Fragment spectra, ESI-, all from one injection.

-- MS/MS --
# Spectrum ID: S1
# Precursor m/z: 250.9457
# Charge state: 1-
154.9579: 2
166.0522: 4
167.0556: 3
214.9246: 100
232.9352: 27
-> Likely inorganic or metal-containing ion. Retention 16.6 min. Energy setting: 35.

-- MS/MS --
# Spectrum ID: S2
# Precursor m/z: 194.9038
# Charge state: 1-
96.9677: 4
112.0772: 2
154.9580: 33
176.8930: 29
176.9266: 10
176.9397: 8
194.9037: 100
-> Likely inorganic or metal-containing ion. The spectrum may be mixed. Retention 16.7 min. Energy setting: 35.

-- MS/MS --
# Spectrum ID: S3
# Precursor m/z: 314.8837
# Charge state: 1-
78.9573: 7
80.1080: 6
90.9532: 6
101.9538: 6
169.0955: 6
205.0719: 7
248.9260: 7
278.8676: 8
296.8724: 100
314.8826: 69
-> Likely inorganic or metal-containing ion. Retention 16.8 min. Energy setting: 35.

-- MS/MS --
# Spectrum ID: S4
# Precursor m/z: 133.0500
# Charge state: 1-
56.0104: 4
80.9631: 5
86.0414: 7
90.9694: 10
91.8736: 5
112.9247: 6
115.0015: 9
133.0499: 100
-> Tentative composition C5H9O4-. Retention 16.9 min. Energy setting: 35.

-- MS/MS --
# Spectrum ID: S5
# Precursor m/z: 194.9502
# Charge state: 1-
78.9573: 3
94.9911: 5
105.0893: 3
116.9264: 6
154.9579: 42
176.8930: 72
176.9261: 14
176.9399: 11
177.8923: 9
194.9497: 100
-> Likely inorganic or metal-containing ion. The spectrum may be mixed. Retention 16.9 min. Energy setting: 35.

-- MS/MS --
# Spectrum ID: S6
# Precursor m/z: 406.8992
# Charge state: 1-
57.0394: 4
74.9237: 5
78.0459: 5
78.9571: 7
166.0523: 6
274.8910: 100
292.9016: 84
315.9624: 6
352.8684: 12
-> Likely inorganic or metal-containing ion. Retention 16.9 min. Energy setting: 35.

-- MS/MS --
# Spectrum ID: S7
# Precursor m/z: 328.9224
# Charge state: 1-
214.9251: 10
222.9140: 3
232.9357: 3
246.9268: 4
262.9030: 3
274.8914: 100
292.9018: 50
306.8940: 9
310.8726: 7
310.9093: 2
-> Likely inorganic or metal-containing ion. Retention 16.9 min. Energy setting: 35.

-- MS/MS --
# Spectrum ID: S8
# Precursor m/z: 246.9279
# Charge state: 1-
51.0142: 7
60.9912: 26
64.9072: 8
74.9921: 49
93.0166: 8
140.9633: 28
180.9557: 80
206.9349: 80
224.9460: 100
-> Likely inorganic or metal-containing ion. Retention 16.9 min. Energy setting: 35.

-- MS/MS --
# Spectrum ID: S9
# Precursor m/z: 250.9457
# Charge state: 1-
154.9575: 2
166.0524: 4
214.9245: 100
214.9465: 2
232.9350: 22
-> Likely inorganic or metal-containing ion. Retention 17.0 min. Energy setting: 35.

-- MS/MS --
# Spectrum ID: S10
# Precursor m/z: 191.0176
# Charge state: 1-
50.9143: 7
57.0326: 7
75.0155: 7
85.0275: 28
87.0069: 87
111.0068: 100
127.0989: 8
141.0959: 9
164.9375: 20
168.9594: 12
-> Ion formula C6H7O7-; adduct and structure open. This scan alone may not settle the call. Much of the strong signal is not assigned to this ion. Retention 17.0 min. Energy setting: 35.

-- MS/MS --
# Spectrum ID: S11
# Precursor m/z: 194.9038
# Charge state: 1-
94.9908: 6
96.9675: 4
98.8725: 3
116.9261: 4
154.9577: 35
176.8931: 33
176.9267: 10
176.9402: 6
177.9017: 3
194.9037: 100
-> Likely inorganic or metal-containing ion. The spectrum may be mixed. Retention 17.2 min. Energy setting: 35.

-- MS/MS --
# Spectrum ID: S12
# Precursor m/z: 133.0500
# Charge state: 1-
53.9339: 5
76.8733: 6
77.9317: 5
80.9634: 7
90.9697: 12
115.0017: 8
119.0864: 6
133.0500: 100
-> Tentative composition C5H9O4-. Retention 17.3 min. Energy setting: 35.

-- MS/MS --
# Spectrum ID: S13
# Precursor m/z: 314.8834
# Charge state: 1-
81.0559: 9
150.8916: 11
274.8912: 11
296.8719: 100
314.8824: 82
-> Likely inorganic or metal-containing ion. This scan alone may not settle the call. Retention 17.3 min. Energy setting: 35.

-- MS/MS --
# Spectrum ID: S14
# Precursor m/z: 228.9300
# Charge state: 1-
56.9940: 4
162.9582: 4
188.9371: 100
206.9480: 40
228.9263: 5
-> Likely inorganic or metal-containing ion. Retention 17.4 min. Energy setting: 35.

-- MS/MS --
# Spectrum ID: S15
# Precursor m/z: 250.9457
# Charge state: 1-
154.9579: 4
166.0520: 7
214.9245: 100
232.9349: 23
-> Likely inorganic or metal-containing ion. Retention 17.4 min. Energy setting: 35.

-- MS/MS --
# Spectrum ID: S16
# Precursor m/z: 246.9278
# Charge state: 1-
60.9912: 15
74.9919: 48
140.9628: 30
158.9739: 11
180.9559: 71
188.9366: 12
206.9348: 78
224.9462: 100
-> Likely inorganic or metal-containing ion. Retention 17.6 min. Energy setting: 35.

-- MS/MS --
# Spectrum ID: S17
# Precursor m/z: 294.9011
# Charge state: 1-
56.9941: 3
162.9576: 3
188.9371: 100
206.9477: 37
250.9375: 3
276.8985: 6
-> Likely inorganic or metal-containing ion. Retention 17.6 min. Energy setting: 35.

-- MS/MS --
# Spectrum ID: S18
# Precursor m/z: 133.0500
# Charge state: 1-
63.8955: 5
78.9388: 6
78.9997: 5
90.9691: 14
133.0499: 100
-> Ion formula C5H9O4-; adduct and structure open. Retention 17.7 min. Energy setting: 35.

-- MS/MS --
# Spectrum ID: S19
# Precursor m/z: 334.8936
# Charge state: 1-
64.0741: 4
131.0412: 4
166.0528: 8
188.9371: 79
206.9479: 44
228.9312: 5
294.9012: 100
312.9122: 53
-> Likely inorganic or metal-containing ion. Retention 17.7 min. Energy setting: 35.

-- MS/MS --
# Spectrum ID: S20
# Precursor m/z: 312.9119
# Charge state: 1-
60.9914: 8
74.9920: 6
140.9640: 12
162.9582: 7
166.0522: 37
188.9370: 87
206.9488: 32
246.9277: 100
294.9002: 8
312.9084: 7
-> Likely inorganic or metal-containing ion. Retention 17.7 min. Energy setting: 35.

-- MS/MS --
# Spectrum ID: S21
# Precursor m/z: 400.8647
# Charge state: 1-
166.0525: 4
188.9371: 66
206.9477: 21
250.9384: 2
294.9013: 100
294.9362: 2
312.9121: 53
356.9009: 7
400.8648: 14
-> Likely inorganic or metal-containing ion. Retention 17.8 min. Energy setting: 35.

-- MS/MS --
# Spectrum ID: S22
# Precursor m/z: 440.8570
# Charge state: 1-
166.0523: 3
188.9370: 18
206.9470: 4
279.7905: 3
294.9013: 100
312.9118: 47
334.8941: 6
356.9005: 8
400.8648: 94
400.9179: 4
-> Likely inorganic or metal-containing ion. Retention 17.8 min. Energy setting: 35.

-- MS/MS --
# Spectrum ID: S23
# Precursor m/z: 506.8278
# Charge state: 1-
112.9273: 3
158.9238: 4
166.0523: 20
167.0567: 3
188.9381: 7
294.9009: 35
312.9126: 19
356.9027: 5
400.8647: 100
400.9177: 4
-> Likely inorganic or metal-containing ion. Retention 17.8 min. Energy setting: 35.

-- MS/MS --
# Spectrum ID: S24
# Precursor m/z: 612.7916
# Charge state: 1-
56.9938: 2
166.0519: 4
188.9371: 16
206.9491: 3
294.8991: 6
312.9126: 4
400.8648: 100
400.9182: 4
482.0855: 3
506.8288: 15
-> Likely inorganic or metal-containing ion. Retention 18.0 min. Energy setting: 35.

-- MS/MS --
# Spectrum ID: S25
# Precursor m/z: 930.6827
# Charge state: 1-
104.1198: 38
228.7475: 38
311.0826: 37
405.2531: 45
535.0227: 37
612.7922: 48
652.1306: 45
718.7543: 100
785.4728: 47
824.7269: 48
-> Tentative composition C51H96NO13-. This scan alone may not settle the call. Much of the strong signal is not assigned to this ion. Retention 18.1 min. Energy setting: 35.

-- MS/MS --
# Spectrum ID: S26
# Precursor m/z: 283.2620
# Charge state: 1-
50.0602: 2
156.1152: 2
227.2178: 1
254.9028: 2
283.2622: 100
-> Tentative composition C18H35O2-. Retention 18.1 min. Energy setting: 35.

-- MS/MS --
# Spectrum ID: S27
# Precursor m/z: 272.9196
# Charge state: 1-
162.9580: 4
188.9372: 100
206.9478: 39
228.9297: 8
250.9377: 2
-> Likely inorganic or metal-containing ion. Retention 18.1 min. Energy setting: 35.

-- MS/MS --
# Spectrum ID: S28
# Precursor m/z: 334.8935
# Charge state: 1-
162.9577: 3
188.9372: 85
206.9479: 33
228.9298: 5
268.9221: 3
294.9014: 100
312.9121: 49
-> Likely inorganic or metal-containing ion. Retention 18.1 min. Energy setting: 35.

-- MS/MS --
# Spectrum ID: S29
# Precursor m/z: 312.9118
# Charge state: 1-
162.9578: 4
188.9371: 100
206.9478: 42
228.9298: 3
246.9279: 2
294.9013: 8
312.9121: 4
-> Likely inorganic or metal-containing ion. Retention 18.2 min. Energy setting: 35.

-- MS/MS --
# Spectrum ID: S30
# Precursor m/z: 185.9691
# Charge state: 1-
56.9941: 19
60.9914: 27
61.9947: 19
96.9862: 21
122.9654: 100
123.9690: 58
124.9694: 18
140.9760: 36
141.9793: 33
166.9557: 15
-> Likely inorganic or metal-containing ion. Retention 18.2 min. Energy setting: 35.

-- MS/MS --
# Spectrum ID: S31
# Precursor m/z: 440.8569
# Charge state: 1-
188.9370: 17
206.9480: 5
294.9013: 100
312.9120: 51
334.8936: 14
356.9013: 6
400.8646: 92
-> Likely inorganic or metal-containing ion. Retention 18.2 min. Energy setting: 35.

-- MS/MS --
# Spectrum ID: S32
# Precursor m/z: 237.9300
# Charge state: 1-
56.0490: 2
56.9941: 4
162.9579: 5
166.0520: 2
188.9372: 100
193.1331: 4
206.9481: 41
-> Likely inorganic or metal-containing ion. Retention 18.2 min. Energy setting: 35.

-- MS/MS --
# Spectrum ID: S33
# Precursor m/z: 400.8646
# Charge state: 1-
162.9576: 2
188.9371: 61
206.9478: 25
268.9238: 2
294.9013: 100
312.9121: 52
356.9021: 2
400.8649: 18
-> Likely inorganic or metal-containing ion. Retention 18.2 min. Energy setting: 35.

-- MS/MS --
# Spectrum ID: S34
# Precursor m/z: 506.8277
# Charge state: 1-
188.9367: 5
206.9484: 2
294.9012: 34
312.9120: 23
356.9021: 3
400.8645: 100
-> Likely inorganic or metal-containing ion. Retention 18.3 min. Energy setting: 35.

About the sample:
Source: Mus musculus
MS platform: Thermo Q Exactive Orbitrap
Time: embryonic day 10
Material: fetal brain
Treatment: 13C-glucose infusion of dam for 3 hours
Health: normal pregnancy (euglycemic)
Genotype: wild type dam
This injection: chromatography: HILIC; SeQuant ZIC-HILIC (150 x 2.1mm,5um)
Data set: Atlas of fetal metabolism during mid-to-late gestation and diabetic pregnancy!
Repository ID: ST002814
